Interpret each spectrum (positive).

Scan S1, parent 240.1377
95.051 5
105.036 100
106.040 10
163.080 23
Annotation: Formula candidates: C8H22N3O3S+ 0.10. Fragments with one fitting formula: 95.051 C6H7O+. RT 273 s.

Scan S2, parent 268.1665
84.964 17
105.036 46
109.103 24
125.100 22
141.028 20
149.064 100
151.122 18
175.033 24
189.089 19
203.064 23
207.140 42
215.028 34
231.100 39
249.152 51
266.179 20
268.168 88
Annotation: Fragments with one fitting formula: 141.028 C5H5N2O3+, 109.103 C8H13+. RT 283 s.

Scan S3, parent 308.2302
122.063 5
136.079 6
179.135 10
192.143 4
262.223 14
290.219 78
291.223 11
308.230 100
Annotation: Neutral losses: H2O to 290.219, CH2O2 to 262.223. RT 250 s.

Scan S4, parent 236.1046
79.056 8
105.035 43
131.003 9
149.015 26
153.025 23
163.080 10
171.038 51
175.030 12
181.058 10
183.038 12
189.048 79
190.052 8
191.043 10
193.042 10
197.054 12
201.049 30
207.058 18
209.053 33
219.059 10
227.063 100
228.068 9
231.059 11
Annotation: Fragments with one fitting formula: 79.056 C6H7+. RT 291 s.

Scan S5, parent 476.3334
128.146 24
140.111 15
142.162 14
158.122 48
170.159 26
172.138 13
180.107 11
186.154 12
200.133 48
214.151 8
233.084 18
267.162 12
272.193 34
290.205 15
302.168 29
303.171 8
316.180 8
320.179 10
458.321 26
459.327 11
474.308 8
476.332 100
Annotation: Formula candidates: C28H47NO3P+ 0.80. The first would be C28H46NO3P as [M+H]+. Neutral losses: H2O to 458.321. RT 255 s.

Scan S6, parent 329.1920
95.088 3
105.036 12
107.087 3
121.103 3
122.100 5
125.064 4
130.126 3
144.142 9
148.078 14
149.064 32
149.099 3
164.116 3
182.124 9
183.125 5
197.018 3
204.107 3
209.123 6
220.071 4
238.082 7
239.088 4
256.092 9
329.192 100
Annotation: Fragments with one fitting formula: 121.103 C9H13+, 107.087 C8H11+. RT 261 s.

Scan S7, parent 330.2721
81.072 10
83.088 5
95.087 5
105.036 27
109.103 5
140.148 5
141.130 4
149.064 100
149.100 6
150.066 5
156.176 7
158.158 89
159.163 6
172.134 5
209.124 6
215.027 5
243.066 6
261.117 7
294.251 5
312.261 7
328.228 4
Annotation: Fragments with one fitting formula: 156.176 C10H22N+, 81.072 C6H9+. RT 268 s.

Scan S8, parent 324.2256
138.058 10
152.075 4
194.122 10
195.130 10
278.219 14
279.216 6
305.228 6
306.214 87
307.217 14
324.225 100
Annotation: Formula candidates: C17H30N3O3+ 0.28. Neutral losses: H2O to 306.214, CH2O2 to 278.219. RT 255 s.

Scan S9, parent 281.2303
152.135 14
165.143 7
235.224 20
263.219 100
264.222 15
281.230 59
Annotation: Neutral losses: H2O to 263.219, CH2O2 to 235.224. RT 245 s.

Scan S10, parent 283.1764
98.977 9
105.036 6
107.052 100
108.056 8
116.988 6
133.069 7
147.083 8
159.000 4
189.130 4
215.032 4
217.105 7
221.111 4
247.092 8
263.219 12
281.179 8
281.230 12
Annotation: Formula candidates: C16H27O2S+ 0.09. RT 251 s.

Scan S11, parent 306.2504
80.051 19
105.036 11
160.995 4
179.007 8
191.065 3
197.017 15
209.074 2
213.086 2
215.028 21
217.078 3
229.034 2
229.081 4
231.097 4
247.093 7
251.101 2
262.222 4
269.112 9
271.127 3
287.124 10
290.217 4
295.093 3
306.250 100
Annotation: Fragments with one fitting formula: 80.051 C5H6N+. RT 277 s.

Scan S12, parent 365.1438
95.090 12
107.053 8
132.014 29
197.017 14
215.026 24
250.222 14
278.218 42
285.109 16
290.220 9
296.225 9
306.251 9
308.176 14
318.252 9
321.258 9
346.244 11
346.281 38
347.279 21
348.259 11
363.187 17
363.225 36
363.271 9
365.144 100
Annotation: Unassigned. RT 292 s.

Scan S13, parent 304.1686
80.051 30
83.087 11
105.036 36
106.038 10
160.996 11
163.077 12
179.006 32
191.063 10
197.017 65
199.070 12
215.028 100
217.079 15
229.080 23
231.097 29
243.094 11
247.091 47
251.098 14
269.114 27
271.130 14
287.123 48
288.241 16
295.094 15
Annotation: Fragments with one fitting formula: 83.087 C6H11+, 80.051 C5H6N+. RT 280 s.

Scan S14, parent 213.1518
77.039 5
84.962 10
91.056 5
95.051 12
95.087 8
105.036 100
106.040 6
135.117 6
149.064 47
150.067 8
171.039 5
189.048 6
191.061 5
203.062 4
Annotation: Fragments with one fitting formula: 135.117 C10H15+, 95.087 C7H11+, 95.051 C6H7O+. RT 263 s.

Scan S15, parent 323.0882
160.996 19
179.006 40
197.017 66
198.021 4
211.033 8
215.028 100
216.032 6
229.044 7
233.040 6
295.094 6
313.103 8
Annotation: Tentative composition C17H16NaO5+. Another ion of the same compound would help confirm this. Much of the strong signal is not assigned to this ion. RT 270 s.

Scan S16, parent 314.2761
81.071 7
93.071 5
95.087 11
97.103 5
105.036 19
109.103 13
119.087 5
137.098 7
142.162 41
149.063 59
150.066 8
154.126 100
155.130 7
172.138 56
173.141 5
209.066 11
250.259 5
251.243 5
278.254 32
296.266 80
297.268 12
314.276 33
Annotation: Neutral losses: H2O to 296.266, 2 H2O to 278.254. Fragments with one fitting formula: 109.103 C8H13+, 95.087 C7H11+, 93.071 C7H9+, 81.071 C6H9+. RT 291 s.

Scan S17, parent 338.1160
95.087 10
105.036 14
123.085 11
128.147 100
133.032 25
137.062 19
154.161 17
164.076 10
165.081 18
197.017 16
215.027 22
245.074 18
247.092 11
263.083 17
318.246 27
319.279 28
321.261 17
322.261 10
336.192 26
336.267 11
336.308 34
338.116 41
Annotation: Neutral losses: C2H5NO2 to 263.083. Fragments with one fitting formula: 95.087 C7H11+. RT 280 s.

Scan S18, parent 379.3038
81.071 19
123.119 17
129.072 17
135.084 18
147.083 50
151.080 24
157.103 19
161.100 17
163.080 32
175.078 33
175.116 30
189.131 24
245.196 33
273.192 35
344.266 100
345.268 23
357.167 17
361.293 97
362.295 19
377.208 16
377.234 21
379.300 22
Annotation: Neutral losses: H2O to 361.293, H2O + NH3 to 344.266. Fragments with one fitting formula: 81.071 C6H9+. RT 289 s.

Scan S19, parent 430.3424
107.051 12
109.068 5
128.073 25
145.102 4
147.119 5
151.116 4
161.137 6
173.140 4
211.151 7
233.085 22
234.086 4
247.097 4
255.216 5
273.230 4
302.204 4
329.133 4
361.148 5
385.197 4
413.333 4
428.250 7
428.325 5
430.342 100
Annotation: Unassigned. RT 249 s.

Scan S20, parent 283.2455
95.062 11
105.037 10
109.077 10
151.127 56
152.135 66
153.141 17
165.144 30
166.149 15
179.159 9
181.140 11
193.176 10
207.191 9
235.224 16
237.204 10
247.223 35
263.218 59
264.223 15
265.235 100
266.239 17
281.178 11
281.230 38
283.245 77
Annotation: Neutral losses: H2O to 265.235, 2 H2O to 247.223, C2H6O to 237.204. RT 255 s.

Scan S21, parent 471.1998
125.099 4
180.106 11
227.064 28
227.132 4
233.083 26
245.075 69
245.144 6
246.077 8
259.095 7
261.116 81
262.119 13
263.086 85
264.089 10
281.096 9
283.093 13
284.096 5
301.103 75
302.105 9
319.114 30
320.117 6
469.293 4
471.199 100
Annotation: Formula candidates: C21H31N2O10+ 0.11. RT 289 s.

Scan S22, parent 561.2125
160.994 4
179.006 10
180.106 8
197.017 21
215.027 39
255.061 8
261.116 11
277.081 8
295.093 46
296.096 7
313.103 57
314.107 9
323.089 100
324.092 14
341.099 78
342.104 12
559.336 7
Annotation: Formula candidates: C27H33N2O11+ 0.14. RT 278 s.

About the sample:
Source: Homo sapiens
Mass spectrometer: impact
Preparation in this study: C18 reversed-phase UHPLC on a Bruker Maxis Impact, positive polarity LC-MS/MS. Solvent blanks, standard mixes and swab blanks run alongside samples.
Run details: method: C18 RP-UHPLC, positive mode, Bruker Maxis Impact; material: Urine
Project: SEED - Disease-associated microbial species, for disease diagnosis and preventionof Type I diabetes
